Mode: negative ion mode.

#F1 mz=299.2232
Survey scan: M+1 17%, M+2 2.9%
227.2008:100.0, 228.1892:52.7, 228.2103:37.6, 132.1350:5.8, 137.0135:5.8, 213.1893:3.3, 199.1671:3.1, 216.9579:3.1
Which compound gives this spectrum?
Best ion formula, uncertain: C17H31O4-. (p = 0.85). Retention 2.3 min. Energy setting: 20.
Fragment ions: 227.2008 C14H27O2-
Structure candidates for C17H32O4 [M-H]-, most likely first: 3-tetradecanoyloxypropanoic acid, CCCCCCCCCCCCCC(=O)OCCC(=O)O 0.09; 2-tetradecanoyloxypropanoic acid, CCCCCCCCCCCCCC(=O)OC(C)C(=O)O 0.04; none of these 0.87

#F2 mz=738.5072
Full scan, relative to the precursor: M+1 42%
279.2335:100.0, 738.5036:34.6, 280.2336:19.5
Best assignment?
Likely formula C41H74NO8P ([M-H]-, ion C41H73NO8P-). Class: Glycerophospholipids. (p = 0.99). Retention 3.5 min. Energy setting: 20.
Fragment ions: 738.5036 C41H73NO8P- precursor; 279.2335 C18H31O2-

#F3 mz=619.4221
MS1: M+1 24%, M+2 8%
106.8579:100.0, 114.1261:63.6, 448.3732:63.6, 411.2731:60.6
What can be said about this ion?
Best ion formula, uncertain: C36H59O8-. Some main peaks are unassigned, so the spectrum may be mixed. Retention 3.2 min. Energy setting: 20.

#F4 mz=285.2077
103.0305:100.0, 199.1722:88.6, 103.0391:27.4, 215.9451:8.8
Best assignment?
Best ion formula, uncertain: C16H29O4-. Retention 2.0 min. Energy setting: 20.

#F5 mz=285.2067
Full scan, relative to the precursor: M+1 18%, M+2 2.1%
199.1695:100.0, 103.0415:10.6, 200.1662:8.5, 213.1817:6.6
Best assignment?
Likely formula C16H30O4 ([M-H]-, ion C16H29O4-). Class: Fatty Acyls. This scan alone may not settle the call. (p = 0.82). Retention 2.1 min. Energy setting: 20.
Fragment ions: 199.1695 C12H23O2-
Structure candidates for C16H30O4 [M-H]-, most likely first: 4-dodecanoyloxybutanoic acid, CCCCCCCCCCCC(=O)OCCCC(=O)O 0.18; none of these 0.82

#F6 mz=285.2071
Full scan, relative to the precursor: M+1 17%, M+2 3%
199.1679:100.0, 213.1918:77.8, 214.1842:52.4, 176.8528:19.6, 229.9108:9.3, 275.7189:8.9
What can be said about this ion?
Best ion formula, uncertain: C16H29O4-. Some main peaks are unassigned, so the spectrum may be mixed. Retention 2.0 min. Energy setting: 20.

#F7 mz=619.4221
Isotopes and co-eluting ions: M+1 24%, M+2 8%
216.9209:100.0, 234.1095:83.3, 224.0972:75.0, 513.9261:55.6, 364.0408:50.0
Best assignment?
Best ion formula, uncertain: C36H59O8-. This scan alone may not settle the call. Some main peaks are unassigned, so the spectrum may be mixed. Retention 3.2 min. Energy setting: 20.

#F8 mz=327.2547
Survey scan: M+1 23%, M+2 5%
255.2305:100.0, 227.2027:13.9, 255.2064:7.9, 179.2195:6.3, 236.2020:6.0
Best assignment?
Likely formula C19H36O4 ([M-H]-, ion C19H35O4-). (p = 0.86). Retention 2.8 min. Energy setting: 20.
Fragment ions: 255.2305 C16H31O2-; 227.2027 C14H27O2-

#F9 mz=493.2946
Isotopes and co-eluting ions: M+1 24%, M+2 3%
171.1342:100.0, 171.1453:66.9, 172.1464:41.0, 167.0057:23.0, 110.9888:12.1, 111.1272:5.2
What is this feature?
Best ion formula, uncertain: C24H46O8P-. Some main peaks are unassigned, so the spectrum may be mixed. Retention 2.1 min. Energy setting: 20.

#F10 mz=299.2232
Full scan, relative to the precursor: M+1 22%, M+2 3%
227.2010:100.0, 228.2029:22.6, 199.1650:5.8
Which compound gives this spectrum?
Best ion formula, uncertain: C17H31O4-. (p = 0.73). Retention 2.3 min. Energy setting: 20.
Fragment ions: 227.2010 C14H27O2-

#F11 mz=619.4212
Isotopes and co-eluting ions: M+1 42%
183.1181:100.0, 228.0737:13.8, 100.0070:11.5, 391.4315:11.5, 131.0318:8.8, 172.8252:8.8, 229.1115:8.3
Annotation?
Best ion formula, uncertain: C36H59O8-. This scan alone may not settle the call. (p = 0.88). Retention 3.3 min. Energy setting: 20.
Fragment ions: 391.4315 C28H55-; 183.1181 C14H15-
Structure candidates for C35H58O6 [M+HCOO]-, most likely first: alpha-Spinasterol glucoside, CCC(C=CC(C)C1CCC2C3=CCC4CC(OC5OC(CO)C(O)C(O)C5O)CCC4(C)C3CCC21C)C(C)C 0.27; none of these 0.73

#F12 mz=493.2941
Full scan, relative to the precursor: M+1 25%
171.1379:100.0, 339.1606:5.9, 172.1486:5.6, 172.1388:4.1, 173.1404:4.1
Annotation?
Tentatively CCCCCCCCCC(=O)OCC(COP(=O)(O)OC)OC(=O)CCCCCCCCC (C24H47O8P, [M-H]-). Class: Glycerophospholipids. (p = 0.55). Retention 2.2 min. Energy setting: 20.
Fragment ions: 171.1379 C10H19O2-
Structure candidates for C24H47O8P [M-H]-, most likely first: CCCCCCCCCC(=O)OCC(COP(=O)(O)OC)OC(=O)CCCCCCCCC 0.55; CCCCCCCCCC(=O)OCC(COP(=O)(O)OCC)OC(=O)CCCCCCCC 0.03; none of these 0.42

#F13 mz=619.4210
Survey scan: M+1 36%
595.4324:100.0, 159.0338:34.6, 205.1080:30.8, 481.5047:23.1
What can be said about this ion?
Best ion formula, uncertain: C36H59O8-. This scan alone may not settle the call. Some main peaks are unassigned, so the spectrum may be mixed. Retention 3.2 min. Energy setting: 20.

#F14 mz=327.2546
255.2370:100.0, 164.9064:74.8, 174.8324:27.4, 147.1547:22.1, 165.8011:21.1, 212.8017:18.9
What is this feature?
Best ion formula, uncertain: C19H35O4-. Some main peaks are unassigned, so the spectrum may be mixed. Retention 2.8 min. Energy setting: 20.

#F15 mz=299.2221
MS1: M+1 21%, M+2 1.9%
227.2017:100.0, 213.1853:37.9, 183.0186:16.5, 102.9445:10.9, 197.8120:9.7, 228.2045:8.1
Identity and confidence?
Likely formula C17H32O4 ([M-H]-, ion C17H31O4-). (p = 0.79). Retention 2.3 min. Energy setting: 20.
Fragment ions: 227.2017 C14H27O2-; 213.1853 C13H25O2-

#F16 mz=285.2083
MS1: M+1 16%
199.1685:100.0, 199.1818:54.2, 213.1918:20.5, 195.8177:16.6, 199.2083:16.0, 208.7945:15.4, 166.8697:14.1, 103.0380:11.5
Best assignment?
Composition C16H29O4-; not identified further. This scan alone may not settle the call. Some main peaks are unassigned, so the spectrum may be mixed. Retention 2.1 min. Energy setting: 20.

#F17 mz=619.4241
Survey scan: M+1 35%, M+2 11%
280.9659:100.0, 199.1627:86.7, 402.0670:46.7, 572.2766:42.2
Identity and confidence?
Composition C36H59O8-; not identified further. This scan alone may not settle the call. Some main peaks are unassigned, so the spectrum may be mixed. Retention 3.1 min. Energy setting: 20.

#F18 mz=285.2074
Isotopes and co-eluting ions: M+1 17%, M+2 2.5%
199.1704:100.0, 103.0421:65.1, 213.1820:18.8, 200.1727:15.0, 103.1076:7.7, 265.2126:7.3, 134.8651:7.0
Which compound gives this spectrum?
Likely formula C16H30O4 ([M-H]-, ion C16H29O4-). This scan alone may not settle the call. (p = 0.74). Retention 2.0 min. Energy setting: 20.
Fragment ions: 199.1704 C12H23O2-

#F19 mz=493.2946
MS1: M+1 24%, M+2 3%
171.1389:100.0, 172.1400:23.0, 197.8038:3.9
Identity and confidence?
Tentatively CCCCCCCCCC(=O)OCC(COP(=O)(O)OC)OC(=O)CCCCCCCCC (C24H47O8P, [M-H]-). Class: Glycerophospholipids. (p = 0.55). Retention 2.1 min. Energy setting: 20.
Fragment ions: 171.1389 C10H19O2-
Structure candidates for C24H47O8P [M-H]-, most likely first: CCCCCCCCCC(=O)OCC(COP(=O)(O)OC)OC(=O)CCCCCCCCC 0.55; CCCCCCCCCC(=O)OCC(COP(=O)(O)OCC)OC(=O)CCCCCCCC 0.03; none of these 0.42

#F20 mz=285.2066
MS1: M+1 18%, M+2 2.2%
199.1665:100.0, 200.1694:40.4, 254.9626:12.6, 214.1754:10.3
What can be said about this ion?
Likely formula C16H30O4 ([M-H]-, ion C16H29O4-). Some main peaks are unassigned, so the spectrum may be mixed. Retention 2.1 min. Energy setting: 20.

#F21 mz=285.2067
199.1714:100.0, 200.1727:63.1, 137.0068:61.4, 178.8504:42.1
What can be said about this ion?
Likely formula C16H30O4 ([M-H]-, ion C16H29O4-). Some main peaks are unassigned, so the spectrum may be mixed. Retention 2.1 min. Energy setting: 20.

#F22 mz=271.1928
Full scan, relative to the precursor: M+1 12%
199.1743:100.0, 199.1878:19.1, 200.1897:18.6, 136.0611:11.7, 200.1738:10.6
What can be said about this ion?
Composition C15H27O4-; not identified further. This scan alone may not settle the call. Some main peaks are unassigned, so the spectrum may be mixed. Retention 1.9 min. Energy setting: 20.

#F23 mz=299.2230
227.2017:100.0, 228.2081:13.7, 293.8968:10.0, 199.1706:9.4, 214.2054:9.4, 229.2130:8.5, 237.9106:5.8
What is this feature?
Likely formula C17H32O4 ([M-H]-, ion C17H31O4-). (p = 0.87). Retention 2.3 min. Energy setting: 20.
Fragment ions: 227.2017 C14H27O2-; 199.1706 C12H23O2-
Structure candidates for C17H32O4 [M-H]-, most likely first: 3-tetradecanoyloxypropanoic acid, CCCCCCCCCCCCCC(=O)OCCC(=O)O 0.13; 2-tetradecanoyloxypropanoic acid, CCCCCCCCCCCCCC(=O)OC(C)C(=O)O 0.05; none of these 0.82

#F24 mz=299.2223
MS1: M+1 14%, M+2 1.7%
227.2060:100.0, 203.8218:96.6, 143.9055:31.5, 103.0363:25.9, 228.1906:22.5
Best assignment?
Best ion formula, uncertain: C17H31O4-. Some main peaks are unassigned, so the spectrum may be mixed. Retention 2.3 min. Energy setting: 20.

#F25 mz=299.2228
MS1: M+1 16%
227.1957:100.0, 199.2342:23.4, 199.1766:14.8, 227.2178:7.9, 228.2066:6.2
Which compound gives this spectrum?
Likely formula C17H32O4 ([M-H]-, ion C17H31O4-). Some main peaks are unassigned, so the spectrum may be mixed. Retention 2.3 min. Energy setting: 20.

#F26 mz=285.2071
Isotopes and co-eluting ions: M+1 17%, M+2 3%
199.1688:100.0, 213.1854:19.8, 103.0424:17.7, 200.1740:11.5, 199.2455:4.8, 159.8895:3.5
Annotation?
Best ion formula, uncertain: C16H29O4-. This scan alone may not settle the call. (p = 0.70). Retention 2.0 min. Energy setting: 20.
Fragment ions: 213.1854 C13H25O2-; 199.1688 C12H23O2-

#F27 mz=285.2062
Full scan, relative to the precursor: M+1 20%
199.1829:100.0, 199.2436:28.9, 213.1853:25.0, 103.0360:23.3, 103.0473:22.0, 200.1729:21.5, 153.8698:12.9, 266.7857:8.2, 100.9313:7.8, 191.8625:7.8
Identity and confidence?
Best ion formula, uncertain: C16H29O4-. Some main peaks are unassigned, so the spectrum may be mixed. Retention 2.1 min. Energy setting: 20.

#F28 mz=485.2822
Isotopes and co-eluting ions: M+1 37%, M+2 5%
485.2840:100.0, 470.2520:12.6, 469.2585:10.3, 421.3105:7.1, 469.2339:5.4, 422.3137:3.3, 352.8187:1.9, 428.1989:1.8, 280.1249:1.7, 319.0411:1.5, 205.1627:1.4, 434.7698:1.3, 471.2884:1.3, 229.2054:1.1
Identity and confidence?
Best ion formula, uncertain: C29H42O4P-. This scan alone may not settle the call. Retention 1.8 min. Energy setting: 20.

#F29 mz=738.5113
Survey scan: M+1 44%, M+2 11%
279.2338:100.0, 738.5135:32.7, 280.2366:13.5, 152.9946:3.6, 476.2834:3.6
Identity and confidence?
Likely formula C41H74NO8P ([M-H]-, ion C41H73NO8P-). Class: Glycerophospholipids. (p = 0.99). Retention 3.5 min. Energy setting: 20.
Fragment ions: 738.5135 C41H73NO8P- precursor; 279.2338 C18H31O2-

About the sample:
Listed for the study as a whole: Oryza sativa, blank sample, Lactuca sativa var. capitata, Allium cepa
Mass spectrometer: Waters Xevo G2 Q-Tof
This injection: growth med: soil (promix and vermiculite); organism: Lactuca sativa var. capitata; cultivar: Okayama saradana; tissue: leaf, stem base
Study: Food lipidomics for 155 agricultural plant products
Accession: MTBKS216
